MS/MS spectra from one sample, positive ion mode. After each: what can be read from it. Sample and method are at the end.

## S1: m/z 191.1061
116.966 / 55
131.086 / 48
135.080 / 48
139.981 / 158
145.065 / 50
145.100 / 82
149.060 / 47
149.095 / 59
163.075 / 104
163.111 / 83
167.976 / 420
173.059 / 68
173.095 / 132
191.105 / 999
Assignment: Ion formula C12H15O2+; adduct and structure open. tR 15.0 min.

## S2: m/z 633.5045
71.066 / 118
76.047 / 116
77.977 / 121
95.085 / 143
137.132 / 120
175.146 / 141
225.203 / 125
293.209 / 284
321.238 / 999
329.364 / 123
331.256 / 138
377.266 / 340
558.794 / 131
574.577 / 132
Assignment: By mass alone: 137.132 C10H17+, 95.085 C7H11+. tR 13.3 min.

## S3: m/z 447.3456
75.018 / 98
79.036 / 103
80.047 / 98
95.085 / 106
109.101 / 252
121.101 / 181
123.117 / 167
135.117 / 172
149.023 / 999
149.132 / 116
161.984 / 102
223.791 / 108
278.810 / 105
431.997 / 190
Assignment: Likely formula C28H46O4 ([M+H]+, ion C28H47O4+). tR 12.2 min.
Fragment ions: 149.132 C11H17+; 149.023 C8H5O3+; 135.117 C10H15+; 123.117 C9H15+; 121.101 C9H13+; 109.101 C8H13+; 95.085 C7H11+

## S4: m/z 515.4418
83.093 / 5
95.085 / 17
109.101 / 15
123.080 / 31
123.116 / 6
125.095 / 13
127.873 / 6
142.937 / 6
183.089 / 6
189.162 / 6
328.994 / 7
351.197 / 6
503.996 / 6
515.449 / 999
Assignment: By mass alone: 125.095 C8H13O+, 123.116 C9H15+, 123.080 C8H11O+, 109.101 C8H13+, 95.085 C7H11+. tR 12.1 min.

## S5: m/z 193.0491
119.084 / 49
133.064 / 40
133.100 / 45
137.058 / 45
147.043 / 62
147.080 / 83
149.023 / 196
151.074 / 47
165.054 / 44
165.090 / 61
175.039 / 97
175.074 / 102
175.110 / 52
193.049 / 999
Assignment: Ion formula C10H9O4+; adduct and structure open. tR 15.7 min.

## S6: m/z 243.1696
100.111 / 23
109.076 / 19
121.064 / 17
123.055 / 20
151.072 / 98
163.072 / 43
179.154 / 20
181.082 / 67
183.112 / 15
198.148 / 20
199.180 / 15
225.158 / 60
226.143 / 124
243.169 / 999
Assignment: Ion formula probably C12H23N2O3+. tR 2.5 min.
Fragment ions: 243.169 C12H23N2O3+ (precursor); 226.143 C12H20NO3+; 225.158 C12H21N2O2+; 199.180 C11H23N2O+; 198.148 C11H20NO2+; 183.112 C9H15N2O2+; 179.154 C11H19N2+; 123.055 C6H7N2O+; 121.064 C8H9O+; 109.076 C6H9N2+; 100.111 C6H14N+

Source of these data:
Source given for the study: environmental samples
Instrument: LTQ Orbitrap Elite
Study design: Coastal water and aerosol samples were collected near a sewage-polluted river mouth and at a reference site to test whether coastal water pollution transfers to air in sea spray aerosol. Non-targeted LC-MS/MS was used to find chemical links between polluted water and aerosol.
Material: sea spray aerosol on filter
Data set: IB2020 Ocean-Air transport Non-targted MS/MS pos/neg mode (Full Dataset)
